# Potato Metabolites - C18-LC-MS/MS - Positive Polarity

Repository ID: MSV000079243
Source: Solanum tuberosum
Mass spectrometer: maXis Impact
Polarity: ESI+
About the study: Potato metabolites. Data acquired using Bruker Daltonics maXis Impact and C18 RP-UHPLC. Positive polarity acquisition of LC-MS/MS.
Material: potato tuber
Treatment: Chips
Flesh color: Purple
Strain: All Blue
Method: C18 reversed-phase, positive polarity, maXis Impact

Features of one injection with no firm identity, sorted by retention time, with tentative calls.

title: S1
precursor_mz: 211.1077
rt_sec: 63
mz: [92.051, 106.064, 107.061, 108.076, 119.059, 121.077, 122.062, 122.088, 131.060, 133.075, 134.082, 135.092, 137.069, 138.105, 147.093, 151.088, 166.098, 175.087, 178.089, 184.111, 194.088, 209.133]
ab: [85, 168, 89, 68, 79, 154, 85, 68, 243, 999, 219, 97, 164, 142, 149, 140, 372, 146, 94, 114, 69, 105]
label: [null, null, "C6H7N2+", null, null, "C7H9N2+ loss of C3H6O3", null, null, "C8H7N2+ loss of C2H8O3", "C8H9N2+ loss of C2H6O3", "C5H12NO3+ loss of C5H3N", "C8H11N2+ loss of C2H4O3", null, null, "C9H11N2+ loss of CH2O2 + H2O", null, null, "C10H11N2O+ loss of 2 H2O", null, null, null, null]
Result: C10H15N2O3+; most likely C10H14N2O3 as [M+H]+. No structure assigned. This scan alone may not settle the call.

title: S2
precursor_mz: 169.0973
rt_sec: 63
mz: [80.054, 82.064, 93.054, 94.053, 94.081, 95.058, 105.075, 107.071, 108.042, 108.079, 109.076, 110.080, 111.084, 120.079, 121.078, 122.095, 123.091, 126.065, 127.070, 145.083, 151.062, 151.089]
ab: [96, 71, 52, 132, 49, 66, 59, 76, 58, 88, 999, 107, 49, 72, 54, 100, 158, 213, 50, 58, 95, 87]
label: [null, null, null, "C5H6N2+•", null, null, null, null, null, null, "C6H9N2+ loss of C2H4O2", null, null, null, null, null, "C7H11N2+ loss of CH2O2", null, null, null, null, null]
Result: C8H13N2O2+; most likely C8H12N2O2 as [M+H]+. No structure assigned.

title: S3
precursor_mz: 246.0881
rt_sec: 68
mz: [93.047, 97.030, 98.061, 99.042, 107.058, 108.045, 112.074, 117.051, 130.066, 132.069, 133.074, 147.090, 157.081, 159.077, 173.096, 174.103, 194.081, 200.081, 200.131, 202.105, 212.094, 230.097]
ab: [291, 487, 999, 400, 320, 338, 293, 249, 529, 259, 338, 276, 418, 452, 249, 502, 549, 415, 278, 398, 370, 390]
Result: Best ion formula, uncertain: C12H12N3O3+. This scan alone may not settle the call.

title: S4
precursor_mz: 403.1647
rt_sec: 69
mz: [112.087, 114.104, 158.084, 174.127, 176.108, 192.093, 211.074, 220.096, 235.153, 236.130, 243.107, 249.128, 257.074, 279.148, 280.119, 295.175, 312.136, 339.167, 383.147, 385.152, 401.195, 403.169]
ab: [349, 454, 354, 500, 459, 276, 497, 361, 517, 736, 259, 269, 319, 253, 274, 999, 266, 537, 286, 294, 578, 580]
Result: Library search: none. No confident formula.

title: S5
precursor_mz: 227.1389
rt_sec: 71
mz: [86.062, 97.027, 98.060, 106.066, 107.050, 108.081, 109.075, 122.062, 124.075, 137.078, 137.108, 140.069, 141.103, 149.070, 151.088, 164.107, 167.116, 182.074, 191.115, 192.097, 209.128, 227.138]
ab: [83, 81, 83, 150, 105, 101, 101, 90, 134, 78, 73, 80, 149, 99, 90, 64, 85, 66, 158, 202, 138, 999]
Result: Best ion formula, uncertain: C11H19N2O3+.

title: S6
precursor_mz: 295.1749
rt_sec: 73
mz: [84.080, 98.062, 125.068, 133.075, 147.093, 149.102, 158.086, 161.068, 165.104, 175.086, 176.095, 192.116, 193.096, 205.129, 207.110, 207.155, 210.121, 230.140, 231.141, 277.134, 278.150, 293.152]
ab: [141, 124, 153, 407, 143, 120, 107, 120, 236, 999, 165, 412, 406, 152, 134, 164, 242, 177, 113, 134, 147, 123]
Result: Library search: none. No confident formula. Small ions: 84.080 C5H10N+.

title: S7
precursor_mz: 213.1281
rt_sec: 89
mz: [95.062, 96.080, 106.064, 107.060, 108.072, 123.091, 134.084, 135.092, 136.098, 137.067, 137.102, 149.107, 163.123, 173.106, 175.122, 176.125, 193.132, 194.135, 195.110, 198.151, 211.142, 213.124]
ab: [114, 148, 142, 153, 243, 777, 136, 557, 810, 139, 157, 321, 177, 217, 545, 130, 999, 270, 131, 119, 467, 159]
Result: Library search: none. No confident formula.

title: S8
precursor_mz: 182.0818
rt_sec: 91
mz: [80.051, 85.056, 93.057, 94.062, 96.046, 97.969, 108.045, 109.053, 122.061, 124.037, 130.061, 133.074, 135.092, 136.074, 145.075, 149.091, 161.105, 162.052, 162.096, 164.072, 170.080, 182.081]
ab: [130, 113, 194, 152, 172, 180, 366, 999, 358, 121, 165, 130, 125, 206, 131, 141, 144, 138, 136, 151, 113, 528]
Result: C9H12NO3+; most likely C9H11NO3 as [M+H]+. No structure assigned.
